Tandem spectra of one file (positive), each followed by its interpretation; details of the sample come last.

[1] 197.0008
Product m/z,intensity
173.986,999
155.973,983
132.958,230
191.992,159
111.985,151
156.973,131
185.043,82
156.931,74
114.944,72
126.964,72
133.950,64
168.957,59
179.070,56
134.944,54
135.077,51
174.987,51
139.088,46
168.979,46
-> Reads as inorganic or metal-containing ion. It comes off at 231 s.

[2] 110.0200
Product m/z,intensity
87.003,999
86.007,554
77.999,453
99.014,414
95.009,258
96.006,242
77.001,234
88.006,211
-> Likely magnesium adduct ion: MgC2H7O2Na+. This scan alone may not settle the call. It comes off at 219 s.

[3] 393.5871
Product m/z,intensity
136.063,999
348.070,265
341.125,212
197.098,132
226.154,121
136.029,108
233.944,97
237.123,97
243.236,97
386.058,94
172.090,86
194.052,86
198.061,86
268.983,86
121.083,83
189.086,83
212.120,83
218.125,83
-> Formula: undetermined. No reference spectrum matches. It comes off at 227 s.

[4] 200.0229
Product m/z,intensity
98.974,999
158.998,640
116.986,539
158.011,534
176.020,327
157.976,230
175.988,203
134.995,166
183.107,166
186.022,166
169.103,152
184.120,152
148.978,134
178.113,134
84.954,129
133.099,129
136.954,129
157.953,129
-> Likely calcium adduct ion: CaC6H10NO4+. This scan alone may not settle the call. It comes off at 231 s.

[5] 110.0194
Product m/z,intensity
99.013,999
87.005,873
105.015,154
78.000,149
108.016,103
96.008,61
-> Likely magnesium adduct ion: MgC2H7O2Na+. It comes off at 217 s.

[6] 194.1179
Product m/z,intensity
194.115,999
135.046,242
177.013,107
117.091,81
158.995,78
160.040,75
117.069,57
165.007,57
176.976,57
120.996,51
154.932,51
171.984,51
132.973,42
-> Tentative composition C11H16NO2+. It comes off at 220 s.

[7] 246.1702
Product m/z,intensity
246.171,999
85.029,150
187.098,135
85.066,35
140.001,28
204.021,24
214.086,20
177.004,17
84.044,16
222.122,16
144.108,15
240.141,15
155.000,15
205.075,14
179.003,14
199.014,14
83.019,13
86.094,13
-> Ion formula C12H24NO4+; adduct and structure open. It comes off at 222 s.

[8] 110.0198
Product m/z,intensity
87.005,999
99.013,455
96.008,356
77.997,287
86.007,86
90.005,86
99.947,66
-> Likely magnesium adduct ion: MgC2H7O2Na+. This scan alone may not settle the call. It comes off at 228 s.

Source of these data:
Mass spectrometer: maXis
Sample: run type: pooled QC
Dataset: CalTech murine model autism study
Tags: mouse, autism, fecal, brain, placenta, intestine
